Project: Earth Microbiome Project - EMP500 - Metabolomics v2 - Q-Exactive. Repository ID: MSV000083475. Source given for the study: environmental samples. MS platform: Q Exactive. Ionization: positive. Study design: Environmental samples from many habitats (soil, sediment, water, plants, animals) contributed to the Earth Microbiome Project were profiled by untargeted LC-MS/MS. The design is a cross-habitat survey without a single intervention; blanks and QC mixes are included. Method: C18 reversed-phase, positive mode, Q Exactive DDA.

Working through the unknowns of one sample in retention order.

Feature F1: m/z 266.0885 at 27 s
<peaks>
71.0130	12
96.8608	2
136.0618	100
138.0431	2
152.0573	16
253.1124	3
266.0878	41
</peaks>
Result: C10H12N5O4+; most likely C10H11N5O4 as [M+H]+. No structure assigned.
Structure candidates for C10H11N5O4 [M+H]+, most likely first: 30% 5'-dehydroadenosine, Nc1ncnc2c1ncn2C1OC(C=O)C(O)C1O; 9% Adenosine dialdehyde, Nc1ncnc2c1ncn2C(C=O)OC(C=O)CO; 4% Nc1ncnc2c1ncn2OC1OC(CO)C2OC12; 57% other
Peaks: 266.0878 = C10H12N5O4+ (precursor); 152.0573 = C5H6N5O+; 136.0618 = C5H6N5+; 71.0130 = C3H3O2+

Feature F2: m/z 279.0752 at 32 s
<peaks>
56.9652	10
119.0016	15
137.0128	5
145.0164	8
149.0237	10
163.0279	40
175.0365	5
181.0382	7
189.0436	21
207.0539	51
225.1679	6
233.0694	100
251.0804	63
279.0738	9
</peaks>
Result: Reads as metal adduct ion.

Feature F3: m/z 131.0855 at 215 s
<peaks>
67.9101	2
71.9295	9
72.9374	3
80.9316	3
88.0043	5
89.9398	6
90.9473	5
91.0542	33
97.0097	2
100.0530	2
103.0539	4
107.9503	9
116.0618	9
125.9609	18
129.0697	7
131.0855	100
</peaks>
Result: Ion formula C10H11+; adduct and structure open.

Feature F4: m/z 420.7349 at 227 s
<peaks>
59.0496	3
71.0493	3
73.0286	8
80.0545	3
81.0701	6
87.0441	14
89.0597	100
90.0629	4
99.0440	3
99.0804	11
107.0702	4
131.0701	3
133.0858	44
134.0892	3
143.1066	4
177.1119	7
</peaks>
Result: Fragments with one fitting formula: 133.0858 C6H13O3+, 99.0804 C6H11O+, 89.0597 C4H9O2+, 87.0441 C4H7O2+, 81.0701 C6H9+, 73.0286 C3H5O2+. No confident formula. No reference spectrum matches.

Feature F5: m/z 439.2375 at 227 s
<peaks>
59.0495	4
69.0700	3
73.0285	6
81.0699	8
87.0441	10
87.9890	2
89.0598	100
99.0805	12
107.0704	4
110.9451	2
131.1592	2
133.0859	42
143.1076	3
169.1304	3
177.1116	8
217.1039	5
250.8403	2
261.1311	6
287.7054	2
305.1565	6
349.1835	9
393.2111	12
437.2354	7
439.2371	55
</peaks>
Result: Fragments with one fitting formula: 133.0859 C6H13O3+, 99.0805 C6H11O+, 89.0598 C4H9O2+, 87.0441 C4H7O2+, 81.0699 C6H9+, 73.0285 C3H5O2+. No confident formula. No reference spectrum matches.

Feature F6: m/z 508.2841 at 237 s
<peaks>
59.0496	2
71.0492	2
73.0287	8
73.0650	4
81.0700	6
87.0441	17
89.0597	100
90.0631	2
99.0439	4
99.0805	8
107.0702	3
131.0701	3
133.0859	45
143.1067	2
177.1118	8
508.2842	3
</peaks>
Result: Fragments with one fitting formula: 133.0859 C6H13O3+, 99.0805 C6H11O+, 89.0597 C4H9O2+, 87.0441 C4H7O2+, 81.0700 C6H9+, 73.0287 C3H5O2+. No confident formula. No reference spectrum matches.

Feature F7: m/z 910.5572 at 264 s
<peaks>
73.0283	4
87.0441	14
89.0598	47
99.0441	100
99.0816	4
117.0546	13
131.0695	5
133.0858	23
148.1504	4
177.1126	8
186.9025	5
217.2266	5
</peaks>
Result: Fragments with one fitting formula: 133.0858 C6H13O3+, 117.0546 C5H9O3+, 99.0441 C5H7O2+, 89.0598 C4H9O2+, 87.0441 C4H7O2+. No confident formula. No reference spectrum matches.

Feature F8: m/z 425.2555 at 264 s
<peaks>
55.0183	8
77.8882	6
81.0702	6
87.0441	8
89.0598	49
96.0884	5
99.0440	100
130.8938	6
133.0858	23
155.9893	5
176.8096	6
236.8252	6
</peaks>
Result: Fragments with one fitting formula: 133.0858 C6H13O3+, 99.0440 C5H7O2+, 89.0598 C4H9O2+, 87.0441 C4H7O2+, 81.0702 C6H9+, 55.0183 C3H3O+. No confident formula. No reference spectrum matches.

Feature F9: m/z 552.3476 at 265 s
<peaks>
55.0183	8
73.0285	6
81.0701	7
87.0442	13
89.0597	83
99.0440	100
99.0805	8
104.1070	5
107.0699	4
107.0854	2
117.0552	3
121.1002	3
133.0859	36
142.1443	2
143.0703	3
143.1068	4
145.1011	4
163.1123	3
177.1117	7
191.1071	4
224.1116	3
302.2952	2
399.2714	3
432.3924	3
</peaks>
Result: Fragments with one fitting formula: 133.0859 C6H13O3+, 104.1070 C5H14NO+, 99.0805 C6H11O+, 99.0440 C5H7O2+, 89.0597 C4H9O2+, 87.0442 C4H7O2+, 81.0701 C6H9+, 73.0285 C3H5O2+, 55.0183 C3H3O+. No confident formula. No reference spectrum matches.

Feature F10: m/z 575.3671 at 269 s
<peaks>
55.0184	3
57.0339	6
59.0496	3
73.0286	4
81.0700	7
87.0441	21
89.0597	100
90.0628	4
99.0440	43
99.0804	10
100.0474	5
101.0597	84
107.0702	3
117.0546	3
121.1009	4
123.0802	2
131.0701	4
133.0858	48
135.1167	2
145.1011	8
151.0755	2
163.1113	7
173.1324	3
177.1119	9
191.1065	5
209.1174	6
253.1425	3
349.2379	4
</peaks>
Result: Fragments with one fitting formula: 163.1113 C11H15O+, 145.1011 C11H13+, 133.0858 C6H13O3+, 101.0597 C5H9O2+, 99.0804 C6H11O+, 99.0440 C5H7O2+, 89.0597 C4H9O2+, 87.0441 C4H7O2+, 81.0700 C6H9+, 57.0339 C3H5O+. No confident formula. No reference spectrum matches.

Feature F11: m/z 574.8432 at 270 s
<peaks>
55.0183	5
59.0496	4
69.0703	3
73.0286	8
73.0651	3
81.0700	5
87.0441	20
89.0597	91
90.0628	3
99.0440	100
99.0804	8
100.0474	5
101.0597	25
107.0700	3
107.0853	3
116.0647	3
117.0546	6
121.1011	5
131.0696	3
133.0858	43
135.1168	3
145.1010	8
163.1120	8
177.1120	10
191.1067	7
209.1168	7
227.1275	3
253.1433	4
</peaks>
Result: Fragments with one fitting formula: 163.1120 C11H15O+, 145.1010 C11H13+, 133.0858 C6H13O3+, 117.0546 C5H9O3+, 101.0597 C5H9O2+, 99.0804 C6H11O+, 99.0440 C5H7O2+, 89.0597 C4H9O2+, 87.0441 C4H7O2+, 81.0700 C6H9+, 73.0286 C3H5O2+, 55.0183 C3H3O+. No confident formula. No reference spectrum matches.

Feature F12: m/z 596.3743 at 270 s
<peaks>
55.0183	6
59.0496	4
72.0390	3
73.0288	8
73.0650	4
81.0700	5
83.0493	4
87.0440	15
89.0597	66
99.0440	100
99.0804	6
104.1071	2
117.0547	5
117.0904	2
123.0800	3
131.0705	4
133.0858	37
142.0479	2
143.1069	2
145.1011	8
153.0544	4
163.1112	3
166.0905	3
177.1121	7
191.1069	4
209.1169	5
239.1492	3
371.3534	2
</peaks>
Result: Fragments with one fitting formula: 145.1011 C11H13+, 133.0858 C6H13O3+, 99.0804 C6H11O+, 99.0440 C5H7O2+, 89.0597 C4H9O2+, 87.0440 C4H7O2+, 81.0700 C6H9+, 73.0288 C3H5O2+, 55.0183 C3H3O+. No confident formula. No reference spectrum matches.

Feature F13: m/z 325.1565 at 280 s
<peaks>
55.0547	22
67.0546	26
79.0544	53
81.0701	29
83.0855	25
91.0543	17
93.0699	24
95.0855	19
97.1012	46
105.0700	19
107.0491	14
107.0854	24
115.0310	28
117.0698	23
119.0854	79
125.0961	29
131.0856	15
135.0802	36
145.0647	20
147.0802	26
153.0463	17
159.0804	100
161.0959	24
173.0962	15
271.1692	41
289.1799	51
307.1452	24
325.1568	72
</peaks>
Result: Neutral losses: H2O to 307.1452, HCl to 289.1799. Fragments with one fitting formula: 135.0802 C9H11O+, 131.0856 C10H11+, 125.0961 C8H13O+, 119.0854 C9H11+, 117.0698 C9H9+, 107.0854 C8H11+, 107.0491 C7H7O+, 105.0700 C8H9+, 97.1012 C7H13+, 95.0855 C7H11+, 93.0699 C7H9+, 91.0543 C7H7+, 83.0855 C6H11+, 81.0701 C6H9+, 79.0544 C6H7+, 67.0546 C5H7+, 55.0547 C4H7+. Ranked ion formulas (unconfirmed): C18H26ClO3+, score 0.37. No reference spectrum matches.

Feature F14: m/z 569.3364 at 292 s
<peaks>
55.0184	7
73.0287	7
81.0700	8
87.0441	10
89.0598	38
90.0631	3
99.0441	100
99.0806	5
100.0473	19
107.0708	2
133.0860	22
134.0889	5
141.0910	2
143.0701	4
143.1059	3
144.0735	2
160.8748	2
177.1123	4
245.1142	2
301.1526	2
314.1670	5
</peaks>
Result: Ion formula probably C26H50NO12+. The selected precursor is its M+1 isotope peak.

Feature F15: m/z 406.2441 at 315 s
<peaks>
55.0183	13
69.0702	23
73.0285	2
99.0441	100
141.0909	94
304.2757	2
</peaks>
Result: Ranked ion formulas (unconfirmed): C19H36NO8+, score 0.63. Top candidate: [M+NH4]+ of C19H32O8. Under C19H36NO8+: main product ions: 141.0909 C8H13O2+, 99.0441 C5H7O2+, 69.0702 C5H9+, 55.0183 C3H3O+. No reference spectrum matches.

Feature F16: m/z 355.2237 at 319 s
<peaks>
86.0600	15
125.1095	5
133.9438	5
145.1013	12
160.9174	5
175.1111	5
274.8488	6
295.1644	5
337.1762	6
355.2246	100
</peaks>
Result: Ion formula C21H32NaO3+; adduct and structure open. This ion alone may not settle the call.

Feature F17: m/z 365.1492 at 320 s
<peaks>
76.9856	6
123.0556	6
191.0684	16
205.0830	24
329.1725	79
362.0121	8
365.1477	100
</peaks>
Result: Neutral losses: HCl to 329.1725. Fragments with one fitting formula: 123.0556 C6H7N2O+. No confident formula. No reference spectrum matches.

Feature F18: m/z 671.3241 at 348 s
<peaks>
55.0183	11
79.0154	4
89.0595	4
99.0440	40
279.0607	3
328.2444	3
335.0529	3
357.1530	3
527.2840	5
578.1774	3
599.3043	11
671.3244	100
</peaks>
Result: Fragments with one fitting formula: 99.0440 C5H7O2+, 89.0595 C4H9O2+, 55.0183 C3H3O+. No confident formula. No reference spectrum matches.

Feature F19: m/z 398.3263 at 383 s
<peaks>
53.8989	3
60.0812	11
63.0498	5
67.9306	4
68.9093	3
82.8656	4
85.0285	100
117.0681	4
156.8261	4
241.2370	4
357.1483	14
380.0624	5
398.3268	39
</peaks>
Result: Ion formula probably C23H44NO4+. Class: Fatty Acyls.
Peaks: 398.3268 = C23H44NO4+ (precursor); 85.0285 = C4H5O2+; 60.0812 = C3H10N+

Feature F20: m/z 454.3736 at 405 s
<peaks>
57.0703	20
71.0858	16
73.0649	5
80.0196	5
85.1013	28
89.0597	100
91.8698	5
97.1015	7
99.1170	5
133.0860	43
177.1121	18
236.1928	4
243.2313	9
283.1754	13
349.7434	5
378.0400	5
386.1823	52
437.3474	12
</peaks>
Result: [M+NH4]+ of C23H48O7; a weak lead is CCCCCCCCCCCOCCOCCOCCOCCOCCOCCO or something close to it.
Structure candidates for C23H48O7 [M+NH4]+, most likely first: 65% CCCCCCCCCCCOCCOCCOCCOCCOCCOCCO; 35% other
Peaks: 437.3474 = C23H49O7+ (loss of NH3); 283.1754 = C12H27O7+; 243.2313 = C15H31O2+; 177.1121 = C8H17O4+; 133.0860 = C6H13O3+; 99.1170 = C7H15+; 97.1015 = C7H13+; 89.0597 = C4H9O2+; 85.1013 = C6H13+; 73.0649 = C4H9O+; 71.0858 = C5H11+; 57.0703 = C4H9+

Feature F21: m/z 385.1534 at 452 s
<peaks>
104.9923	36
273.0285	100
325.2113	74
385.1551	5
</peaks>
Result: Ion formula C20H27NaO4P+; adduct and structure open. This ion alone may not settle the call.
